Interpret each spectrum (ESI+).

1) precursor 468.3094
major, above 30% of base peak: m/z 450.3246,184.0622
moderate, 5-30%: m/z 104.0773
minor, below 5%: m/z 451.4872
Composition C22H47NO7P+; not identified further. A better scan would help confirm this. Much of the strong signal is not assigned to this ion. Eluted at 6.4 min.

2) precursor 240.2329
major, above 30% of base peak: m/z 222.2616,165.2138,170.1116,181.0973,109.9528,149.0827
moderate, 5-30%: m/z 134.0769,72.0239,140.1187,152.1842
Best ion formula, uncertain: C15H30NO+. A better scan would help confirm this. Much of the strong signal is not assigned to this ion. Eluted at 5.3 min.

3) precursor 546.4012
major, above 30% of base peak: m/z 133.0862,291.2324 [C19H31O2+],247.2060 [C17H27O+],165.0911 [C10H13O2+],121.0651 [C8H9O+]
moderate, 5-30%: m/z 177.1120,209.1179 [C12H17O3+],403.2367,147.0816 [C10H11O+],529.3829
Tentatively CCCCCCCCCc1ccc(OCCOCCOCCOCCOCCOCCOCCO)cc1 or a related isomer (C29H52O8, [M+NH4]+). Estimated probability 0.51. Eluted at 5.7 min.
Structure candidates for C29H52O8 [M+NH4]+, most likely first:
- CCCCCCCCCc1ccc(OCCOCCOCCOCCOCCOCCOCCO)cc1 (21%)
- CCCCCCC(C)(C)c1ccc(OCCOCCOCCOCCOCCOCCOCCO)cc1 (17%)
- other (62%)

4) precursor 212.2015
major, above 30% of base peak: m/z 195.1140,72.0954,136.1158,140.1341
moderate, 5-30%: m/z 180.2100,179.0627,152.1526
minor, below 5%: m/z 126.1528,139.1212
Best ion formula, uncertain: C13H26NO+. A better scan would help confirm this. Much of the strong signal is not assigned to this ion. Eluted at 5.5 min.

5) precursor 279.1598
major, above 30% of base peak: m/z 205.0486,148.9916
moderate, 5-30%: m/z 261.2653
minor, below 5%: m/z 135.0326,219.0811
Composition C16H23O4+; not identified further. A better scan would help confirm this. Much of the strong signal is not assigned to this ion. Eluted at 6.0 min.

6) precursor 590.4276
major, above 30% of base peak: m/z 133.0862,291.2326 [C19H31O2+],247.2064 [C17H27O+]
moderate, 5-30%: m/z 121.0653 [C8H9O+],177.1127,165.0918 [C10H13O2+],209.1183 [C12H17O3+],147.0804 [C10H11O+],275.8076,467.5398
Tentatively CCCCCCCCCc1ccc(OCCOCCOCCOCCOCCOCCOCCOCCO)cc1 or a related isomer (C31H56O9, [M+NH4]+). Estimated probability 0.52. Eluted at 5.3 min.
Structure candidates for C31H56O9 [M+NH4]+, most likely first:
- CCCCCCCCCc1ccc(OCCOCCOCCOCCOCCOCCOCCOCCO)cc1 (29%)
- CCC(C)CCC(CC)c1ccc(OCCOCCOCCOCCOCCOCCOCCOCCO)cc1 (4%)
- CCCCCCC(C)(C)c1ccc(OCCOCCOCCOCCOCCOCCOCCOCCO)cc1 (4%)
- CCCCC(CCCC)c1ccc(OCCOCCOCCOCCOCCOCCOCCOCCO)cc1 (3%)
- other (60%)

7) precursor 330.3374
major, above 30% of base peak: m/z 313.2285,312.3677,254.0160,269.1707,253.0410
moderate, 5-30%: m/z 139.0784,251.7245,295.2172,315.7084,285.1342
Best ion formula, uncertain: C20H44NO2+. A better scan would help confirm this. Much of the strong signal is not assigned to this ion. Eluted at 5.3 min.

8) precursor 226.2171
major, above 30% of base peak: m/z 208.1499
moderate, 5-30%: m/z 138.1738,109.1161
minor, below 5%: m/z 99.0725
Best ion formula, uncertain: C14H28NO+. A better scan would help confirm this. Much of the strong signal is not assigned to this ion. Eluted at 5.3 min.

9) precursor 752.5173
major, above 30% of base peak: m/z 133.0862 [C6H13O3+],277.2169 [C18H29O2+],233.1905 [C16H25O+]
moderate, 5-30%: m/z 177.1131 [C8H17O4+],121.0652 [C8H9O+],165.0914 [C10H13O2+],147.0815 [C10H11O+],259.2080,149.0974,209.1179 [C12H17O3+]
Tentatively CC(C)(C)CC(C)(C)c1ccc(OCCOCCOCCOCCOCCOCCOCCOCCOCCOCCOCCOCCO)cc1 or a related isomer (C38H70O13, [M+NH4]+). Estimated probability 0.51. Eluted at 5.6 min.
Structure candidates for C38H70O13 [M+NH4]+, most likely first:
- CC(C)(C)CC(C)(C)c1ccc(OCCOCCOCCOCCOCCOCCOCCOCCOCCOCCOCCOCCO)cc1 (42%)
- CCCCCCCCc1ccc(OCCOCCOCCOCCOCCOCCOCCOCCOCCOCCOCCOCCO)cc1 (17%)
- other (41%)

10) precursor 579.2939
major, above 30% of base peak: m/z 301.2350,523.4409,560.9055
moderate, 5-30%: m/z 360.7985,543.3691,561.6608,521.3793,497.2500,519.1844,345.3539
Best ion formula, uncertain: C32H44NaO8+. Another ion of the same compound would help confirm this. Much of the strong signal is not assigned to this ion. Eluted at 6.2 min.

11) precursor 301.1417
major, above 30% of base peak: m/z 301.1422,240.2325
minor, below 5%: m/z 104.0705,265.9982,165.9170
Best ion formula, uncertain: C16H22NaO4+. A better scan would help confirm this. Eluted at 6.2 min.

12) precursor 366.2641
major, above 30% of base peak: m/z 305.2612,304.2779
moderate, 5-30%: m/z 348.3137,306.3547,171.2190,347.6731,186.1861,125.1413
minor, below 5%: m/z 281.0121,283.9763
Best ion formula, uncertain: C21H36NO4+. Much of the strong signal is not assigned to this ion. Eluted at 6.2 min.

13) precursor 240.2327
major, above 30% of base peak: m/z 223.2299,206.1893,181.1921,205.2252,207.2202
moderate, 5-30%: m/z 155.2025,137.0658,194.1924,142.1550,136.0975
Best ion formula, uncertain: C15H30NO+. A better scan would help confirm this. Much of the strong signal is not assigned to this ion. Eluted at 5.9 min.

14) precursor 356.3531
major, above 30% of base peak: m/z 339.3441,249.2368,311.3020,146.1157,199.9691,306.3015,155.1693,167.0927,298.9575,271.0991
Best ion formula, uncertain: C22H46NO2+. Much of the strong signal is not assigned to this ion. Eluted at 5.7 min.

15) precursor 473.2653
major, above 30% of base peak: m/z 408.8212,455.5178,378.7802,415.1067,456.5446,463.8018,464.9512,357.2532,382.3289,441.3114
Best ion formula, uncertain: C26H37N2O6+. A better scan would help confirm this. Much of the strong signal is not assigned to this ion. Eluted at 5.3 min.

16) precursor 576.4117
major, above 30% of base peak: m/z 133.0861 [C6H13O3+],277.2165 [C18H29O2+],165.0912 [C10H13O2+],233.1904 [C16H25O+],177.1125 [C8H17O4+]
moderate, 5-30%: m/z 209.1171 [C12H17O3+],121.0648 [C8H9O+],447.2607 [C22H39O9+],559.3852 [C30H55O9+ (NH3 lost)],147.0806 [C10H11O+]
Tentatively Anapoe-X-114, CC(C)(C)CC(C)(C)c1ccc(OCCOCCOCCOCCOCCOCCOCCOCCO)cc1 (C30H54O9, [M+NH4]+). Likely class: Benzene and substituted derivatives. Estimated probability 0.61. Eluted at 5.9 min.
Structure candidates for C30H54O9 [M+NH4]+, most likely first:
- Anapoe-X-114, CC(C)(C)CC(C)(C)c1ccc(OCCOCCOCCOCCOCCOCCOCCOCCO)cc1 (61%)
- other (39%)

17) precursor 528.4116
major, above 30% of base peak: m/z 133.0862 [C6H13O3+],177.1123 [C8H17O4+]
moderate, 5-30%: m/z 229.2166 [C14H29O2+],117.0912 [C6H13O2+],141.1640 [C10H21+]
minor, below 5%: m/z 185.1897 [C12H25O+],273.2437 [C16H33O3+],99.1172,371.2303,511.3859
Tentatively CCCCCCCCCCOCCOCCOCCOCCOCCOCCOCCOCCO or a related isomer (C26H54O9, [M+NH4]+). Likely class: Organooxygen compounds. Estimated probability 0.53. Eluted at 6.0 min.
Structure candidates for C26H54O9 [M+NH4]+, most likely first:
- CCCCCCCCCCOCCOCCOCCOCCOCCOCCOCCOCCO (53%)
- CC(C)CCCCCCCOCCOCCOCCOCCOCCOCCOCCOCCO (4%)
- other (43%)

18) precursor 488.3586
major, above 30% of base peak: m/z 133.0861,359.2067 [C18H31O7+ (*c1ccc(OCCOCCOCCOCCOCCOCCO)cc1)],165.0912 [C10H13O2+],277.2163,121.0648 [C8H9O+],209.1176 [C12H17O3+],233.1904 [C16H25O+ (*CCOc1ccc(C(C)(C)CC(C)(C)C)cc1)]
moderate, 5-30%: m/z 177.1124,471.3325 [C26H47O7+ (NH3 lost)],315.1807 [C16H27O6+]
Likely CC(C)(C)CC(C)(C)c1ccc(OCCOCCOCCOCCOCCOCCO)cc1 (C26H46O7, [M+NH4]+). Likely class: Benzene and substituted derivatives. Estimated probability 0.73. Eluted at 6.1 min.
Structure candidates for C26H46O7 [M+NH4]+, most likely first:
- CC(C)(C)CC(C)(C)c1ccc(OCCOCCOCCOCCOCCOCCO)cc1 (73%)
- other (27%)

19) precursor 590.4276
major, above 30% of base peak: m/z 133.0862,291.2326 [C19H31O2+],247.2055 [C17H27O+],165.0913 [C10H13O2+]
moderate, 5-30%: m/z 121.0651 [C8H9O+],177.1125,209.1188,147.0812 [C10H11O+],149.0982,520.9183
Tentatively CCCCCCCCCc1ccc(OCCOCCOCCOCCOCCOCCOCCOCCO)cc1 or a related isomer (C31H56O9, [M+NH4]+). Estimated probability 0.52. Eluted at 5.9 min.
Structure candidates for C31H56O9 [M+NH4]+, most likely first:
- CCCCCCCCCc1ccc(OCCOCCOCCOCCOCCOCCOCCOCCO)cc1 (29%)
- CCC(C)CCC(CC)c1ccc(OCCOCCOCCOCCOCCOCCOCCOCCO)cc1 (4%)
- CCCCCCC(C)(C)c1ccc(OCCOCCOCCOCCOCCOCCOCCOCCO)cc1 (4%)
- CCCCC(CCCC)c1ccc(OCCOCCOCCOCCOCCOCCOCCOCCO)cc1 (3%)
- other (60%)

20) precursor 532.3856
major, above 30% of base peak: m/z 133.0862,277.2168 [C18H29O2+ (*CCOCCOc1ccc(C(C)(C)CC(C)(C)C)cc1)],165.0914 [C10H13O2+],233.1906 [C16H25O+ (*CCOc1ccc(C(C)(C)CC(C)(C)C)cc1)]
moderate, 5-30%: m/z 177.1126,403.2332 [C20H35O8+ (*c1ccc(OCCOCCOCCOCCOCCOCCOCCO)cc1)],121.0649 [C8H9O+],209.1174 [C12H17O3+],515.3602 [C28H51O8+ (NH3 lost)],321.2431
Likely CC(C)(C)CC(C)(C)c1ccc(OCCOCCOCCOCCOCCOCCOCCO)cc1 (C28H50O8, [M+NH4]+). Likely class: Benzene and substituted derivatives. Estimated probability 0.74. Eluted at 6.1 min.
Structure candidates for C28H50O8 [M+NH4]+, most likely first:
- CC(C)(C)CC(C)(C)c1ccc(OCCOCCOCCOCCOCCOCCOCCO)cc1 (74%)
- other (26%)

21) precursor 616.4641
major, above 30% of base peak: m/z 133.0862 [C6H13O3+],177.1126 [C8H17O4+]
moderate, 5-30%: m/z 117.0917 [C6H13O2+],141.1645 [C10H21+],229.2177,185.1905 [C12H25O+],221.1407
minor, below 5%: m/z 99.1171,246.8592,228.9335
Tentatively CCCCCCCCCCOCCOCCOCCOCCOCCOCCOCCOCCOCCOCCO or a related isomer (C30H62O11, [M+NH4]+). Likely class: Organooxygen compounds. Estimated probability 0.59. Eluted at 5.9 min.
Structure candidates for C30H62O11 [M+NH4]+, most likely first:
- CCCCCCCCCCOCCOCCOCCOCCOCCOCCOCCOCCOCCOCCO (59%)
- other (41%)

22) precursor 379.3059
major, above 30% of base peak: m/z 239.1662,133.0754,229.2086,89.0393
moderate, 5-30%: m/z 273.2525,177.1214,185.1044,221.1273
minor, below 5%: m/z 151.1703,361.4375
Composition C20H43O6+; not identified further. A better scan would help confirm this. Much of the strong signal is not assigned to this ion. Eluted at 6.3 min.

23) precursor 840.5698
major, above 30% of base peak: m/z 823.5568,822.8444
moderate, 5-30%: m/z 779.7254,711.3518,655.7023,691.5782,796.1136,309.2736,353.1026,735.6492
Best ion formula, uncertain: C42H82NO15+. A better scan would help confirm this. Much of the strong signal is not assigned to this ion. Eluted at 5.6 min.

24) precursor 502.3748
major, above 30% of base peak: m/z 133.0863,291.2332,165.0915 [C10H13O2+],247.2066 [C17H27O+],209.1178 [C12H17O3+],121.0649 [C8H9O+],359.2057 [C18H31O7+]
moderate, 5-30%: m/z 177.1127,271.1530,147.0811 [C10H11O+]
Tentatively CCCCCCCCCc1ccc(OCCOCCOCCOCCOCCOCCO)cc1 or a related isomer (C27H48O7, [M+NH4]+). Likely class: Benzene and substituted derivatives. Estimated probability 0.51. Eluted at 5.6 min.
Structure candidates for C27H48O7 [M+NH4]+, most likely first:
- CCCCCCCCCc1ccc(OCCOCCOCCOCCOCCOCCO)cc1 (37%)
- CCCCCCC(C)(C)c1ccc(OCCOCCOCCOCCOCCOCCO)cc1 (29%)
- CCC(C)CCC(CC)c1ccc(OCCOCCOCCOCCOCCOCCO)cc1 (4%)
- other (30%)

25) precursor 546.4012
major, above 30% of base peak: m/z 133.0862,291.2332 [C19H31O2+],247.2058 [C17H27O+]
moderate, 5-30%: m/z 165.0913 [C10H13O2+],121.0646 [C8H9O+],177.1119,209.1175 [C12H17O3+],403.2346 [C20H35O8+],147.0814 [C10H11O+],406.2777
Tentatively CCCCCCCCCc1ccc(OCCOCCOCCOCCOCCOCCOCCO)cc1 or a related isomer (C29H52O8, [M+NH4]+). Estimated probability 0.51. Eluted at 5.2 min.
Structure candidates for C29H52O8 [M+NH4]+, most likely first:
- CCCCCCCCCc1ccc(OCCOCCOCCOCCOCCOCCOCCO)cc1 (21%)
- CCCCCCC(C)(C)c1ccc(OCCOCCOCCOCCOCCOCCOCCO)cc1 (17%)
- other (62%)

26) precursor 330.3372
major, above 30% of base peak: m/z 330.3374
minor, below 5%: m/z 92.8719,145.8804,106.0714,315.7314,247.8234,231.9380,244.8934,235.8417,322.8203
Best ion formula, uncertain: C20H44NO2+. Eluted at 5.8 min.

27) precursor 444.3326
major, above 30% of base peak: m/z 315.1806 [C16H27O6+ (*c1ccc(OCCOCCOCCOCCOCCO)cc1)],133.0861,165.0914 [C10H13O2+]
moderate, 5-30%: m/z 277.2167,121.0648 [C8H9O+],209.1172 [C12H17O3+],233.1893,177.1129,427.3071 [C24H43O6+ (NH3 lost)],271.1559
Likely CC(C)(C)CC(C)(C)c1ccc(OCCOCCOCCOCCOCCO)cc1 (C24H42O6, [M+NH4]+). Likely class: Benzene and substituted derivatives. Estimated probability 0.71. Eluted at 6.3 min.
Structure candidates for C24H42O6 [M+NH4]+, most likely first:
- CC(C)(C)CC(C)(C)c1ccc(OCCOCCOCCOCCOCCO)cc1 (71%)
- CCCCCC(C)(C)c1ccc(OCCOCCOCCOCCOCCO)cc1 (4%)
- other (25%)

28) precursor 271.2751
major, above 30% of base peak: m/z 240.2326 [C15H30NO+ (CH5N lost)],271.2748 [C16H35N2O+ (precursor)]
moderate, 5-30%: m/z 254.2483 [C16H32NO+ (NH3 lost)]
Tentatively N-[3-(methylamino)propyl]dodecanamide, CCCCCCCCCCCC(=O)NCCCNC or a related isomer (C16H34N2O, [M+H]+). Estimated probability 0.67. Eluted at 5.8 min.
Structure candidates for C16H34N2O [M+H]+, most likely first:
- N-[3-(methylamino)propyl]dodecanamide, CCCCCCCCCCCC(=O)NCCCNC (67%)
- other (33%)

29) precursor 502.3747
major, above 30% of base peak: m/z 133.0863,291.2325,165.0914 [C10H13O2+],359.2076 [C18H31O7+],121.0650 [C8H9O+],247.2061 [C17H27O+]
moderate, 5-30%: m/z 177.1132,209.1176 [C12H17O3+],147.0815 [C10H11O+],485.3503
Tentatively CCCCCCCCCc1ccc(OCCOCCOCCOCCOCCOCCO)cc1 or a related isomer (C27H48O7, [M+NH4]+). Likely class: Benzene and substituted derivatives. Estimated probability 0.51. Eluted at 6.2 min.
Structure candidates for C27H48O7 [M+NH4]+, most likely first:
- CCCCCCCCCc1ccc(OCCOCCOCCOCCOCCOCCO)cc1 (37%)
- CCCCCCC(C)(C)c1ccc(OCCOCCOCCOCCOCCOCCO)cc1 (29%)
- CCC(C)CCC(CC)c1ccc(OCCOCCOCCOCCOCCOCCO)cc1 (4%)
- other (30%)

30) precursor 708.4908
major, above 30% of base peak: m/z 133.0861 [C6H13O3+],277.2165 [C18H29O2+],233.1903 [C16H25O+]
moderate, 5-30%: m/z 177.1127 [C8H17O4+],165.0909 [C10H13O2+],121.0649 [C8H9O+],147.0801 [C10H11O+],131.0703 [C6H11O3+],209.1169 [C12H17O3+],259.2065 [C18H27O+]
C36H70NO12+; most likely C36H66O12 as [M+NH4]+. No structure assigned. Estimated probability 0.89. Eluted at 5.7 min.
Structure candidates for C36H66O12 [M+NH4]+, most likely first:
- Octoxynol-11, CC(C)(C)CC(C)(C)c1ccc(OCCOCCOCCOCCOCCOCCOCCOCCOCCOCCOCCO)cc1 (44%)
- CCCCCCCCc1ccc(OCCOCCOCCOCCOCCOCCOCCOCCOCCOCCOCCO)cc1 (20%)
- other (36%)

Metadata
Species: Homo sapiens
Mass spectrometer: LTQ Orbitrap Velos
Strain: HEK293T
Time: 48 h
Material: cells
Title: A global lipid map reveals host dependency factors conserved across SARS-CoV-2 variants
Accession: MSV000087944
